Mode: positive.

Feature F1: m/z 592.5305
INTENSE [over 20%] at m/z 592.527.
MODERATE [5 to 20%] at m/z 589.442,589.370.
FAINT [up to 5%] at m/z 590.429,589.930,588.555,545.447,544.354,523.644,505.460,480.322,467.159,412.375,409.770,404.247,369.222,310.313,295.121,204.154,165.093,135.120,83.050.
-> Ion formula probably C37H70NO4+. A better scan would help confirm this. Elutes at 578 s.

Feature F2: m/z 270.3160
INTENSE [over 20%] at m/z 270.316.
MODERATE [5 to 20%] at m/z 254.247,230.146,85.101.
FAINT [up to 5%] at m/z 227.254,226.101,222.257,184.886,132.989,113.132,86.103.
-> The ion is C18H40N+. Elutes at 573 s.

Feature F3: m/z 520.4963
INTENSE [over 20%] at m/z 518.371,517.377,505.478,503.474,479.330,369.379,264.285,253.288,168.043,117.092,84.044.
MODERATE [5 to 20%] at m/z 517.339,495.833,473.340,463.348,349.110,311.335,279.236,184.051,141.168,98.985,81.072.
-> Small ions: 84.044 C4H6NO+. Elutes at 585 s.

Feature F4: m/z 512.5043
INTENSE [over 20%] at m/z 512.505 [C32H66NO3+ (precursor)],495.491,494.493 [C32H64NO2+ (H2O lost)],256.263 [C16H34NO+].
MODERATE [5 to 20%] at m/z 312.336,285.306,284.299,274.273 [C16H36NO2+],266.278,257.267,238.253 [C16H32N+],228.230.
FAINT [up to 5%] at m/z 509.348,509.231,496.500,465.391,337.226,295.332,283.169,203.029,123.114,81.069.
-> Ion C32H66NO3+, likely [M+H]+ of C32H65NO3; structure open. A better scan would help confirm this. Confidence 0.77. Elutes at 576 s.

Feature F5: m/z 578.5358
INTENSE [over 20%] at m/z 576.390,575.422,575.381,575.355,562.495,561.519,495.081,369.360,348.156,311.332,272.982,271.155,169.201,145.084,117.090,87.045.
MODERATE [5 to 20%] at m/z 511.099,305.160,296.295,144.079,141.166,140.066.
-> Small ions: 87.045 C4H7O2+. Elutes at 593 s.

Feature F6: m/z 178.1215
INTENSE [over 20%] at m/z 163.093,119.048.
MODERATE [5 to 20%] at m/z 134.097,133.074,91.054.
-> Precursor loses C3H9N to 119.048. Small ions: 134.097 C9H12N+, 91.054 C7H7+. Formula candidates: C11H16NO+ 0.38. Elutes at 578 s.

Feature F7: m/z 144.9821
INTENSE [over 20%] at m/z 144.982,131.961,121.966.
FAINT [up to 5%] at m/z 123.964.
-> Likely inorganic or metal-containing ion. Confidence 0.80. Elutes at 588 s.

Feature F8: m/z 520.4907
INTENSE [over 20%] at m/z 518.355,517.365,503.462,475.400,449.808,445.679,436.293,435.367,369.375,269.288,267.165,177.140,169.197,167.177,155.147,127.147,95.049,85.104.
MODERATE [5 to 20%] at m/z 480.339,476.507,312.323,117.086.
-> Precursor loses NH3 to 503.462. Small ions: 127.147 C9H19+, 95.049 C6H7O+. Elutes at 584 s.

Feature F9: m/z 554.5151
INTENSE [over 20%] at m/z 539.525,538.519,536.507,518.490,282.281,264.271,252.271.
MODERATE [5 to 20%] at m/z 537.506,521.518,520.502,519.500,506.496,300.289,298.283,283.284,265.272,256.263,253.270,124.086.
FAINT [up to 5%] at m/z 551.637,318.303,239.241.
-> The ion is C34H68NO4+. Elutes at 574 s.

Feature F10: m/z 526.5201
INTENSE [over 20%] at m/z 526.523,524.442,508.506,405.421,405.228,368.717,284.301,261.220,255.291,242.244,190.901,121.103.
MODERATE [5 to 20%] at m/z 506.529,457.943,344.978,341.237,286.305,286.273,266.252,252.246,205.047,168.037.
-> Ion formula probably C33H68NO3+. Elutes at 590 s.

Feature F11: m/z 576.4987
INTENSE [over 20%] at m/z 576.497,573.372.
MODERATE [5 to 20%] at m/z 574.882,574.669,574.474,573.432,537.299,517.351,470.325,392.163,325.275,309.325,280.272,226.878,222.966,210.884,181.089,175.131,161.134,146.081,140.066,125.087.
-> The ion is C34H67NNaO4+. Another ion of the same compound would help confirm this. Elutes at 576 s.

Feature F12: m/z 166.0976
INTENSE [over 20%] at m/z 166.098 [C8H12N3O+ (precursor)],124.087 [C6H10N3+ (C2H2O lost)].
MODERATE [5 to 20%] at m/z 148.091,125.081,83.060 [C4H7N2+ (C4H5NO lost)].
FAINT [up to 5%] at m/z 151.010,150.074,149.069,148.061,135.839,125.019,123.082,84.041.
-> Ion C8H12N3O+, likely [M+H]+ of C8H11N3O; structure open. Class: Organonitrogen compounds. A better scan would help confirm this. Confidence 0.93. Elutes at 589 s.
Candidates for C8H11N3O [M+H]+, with the chance of each: N-(2,5-dimethylpyrimidin-4-yl)acetamide, CC(=O)Nc1nc(C)ncc1C (in silico) 0.07; N-(2,6-dimethylpyrimidin-4-yl)acetamide, CC(=O)Nc1cc(C)nc(C)n1 (in silico) 0.06; N-(4,6-dimethylpyrimidin-2-yl)acetamide, CC(=O)Nc1nc(C)cc(C)n1 0.05; something else 0.82

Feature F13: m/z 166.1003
INTENSE [over 20%] at m/z 166.097 [C8H12N3O+ (precursor)],124.087 [C6H10N3+ (C2H2O lost)].
MODERATE [5 to 20%] at m/z 148.087 [C8H10N3+ (H2O lost)],125.095,84.045 [C4H6NO+ (C4H6N2 lost)],83.060 [C4H7N2+ (C4H5NO lost)].
FAINT [up to 5%] at m/z 125.072 [C6H9N2O+ (C2H3N lost)],109.102.
-> Ion C8H12N3O+, likely [M+H]+ of C8H11N3O; structure open. Confidence 0.81. Elutes at 579 s.
Candidates for C8H11N3O [M+H]+, with the chance of each: CC(=O)Nc1ccc(C)c(N)n1 (in silico) 0.08; N-(2,4-diaminophenyl)acetamide, CC(=O)Nc1ccc(N)cc1N 0.08; CC(=O)Nc1nc(N)ccc1C (in silico) 0.04; CC(=O)Nc1cc(C)cc(N)n1 (in silico) 0.04; something else 0.76

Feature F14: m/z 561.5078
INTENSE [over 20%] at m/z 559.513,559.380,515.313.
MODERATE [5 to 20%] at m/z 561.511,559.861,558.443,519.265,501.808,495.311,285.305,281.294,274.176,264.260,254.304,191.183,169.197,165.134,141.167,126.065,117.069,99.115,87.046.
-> Small ions: 126.065 C5H8N3O+, 117.069 C9H9+. Elutes at 594 s.

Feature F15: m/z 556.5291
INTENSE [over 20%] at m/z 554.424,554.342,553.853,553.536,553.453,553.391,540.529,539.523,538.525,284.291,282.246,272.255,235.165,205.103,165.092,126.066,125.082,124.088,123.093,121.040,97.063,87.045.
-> The ion is C34H70NO4+. A better scan would help confirm this. Some main peaks are unassigned, so the spectrum may be mixed. Elutes at 592 s.

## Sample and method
Organism: Homo sapiens
Mass spectrometer: maXis impact HD
Study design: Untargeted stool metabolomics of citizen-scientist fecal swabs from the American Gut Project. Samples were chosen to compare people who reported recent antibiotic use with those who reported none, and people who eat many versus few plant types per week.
Extract: 90% ethanol-water
Material: stool (fecal swab)
Method: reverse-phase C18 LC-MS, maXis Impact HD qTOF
Data set: American Gut Phase 1 - Metabolomics
MassIVE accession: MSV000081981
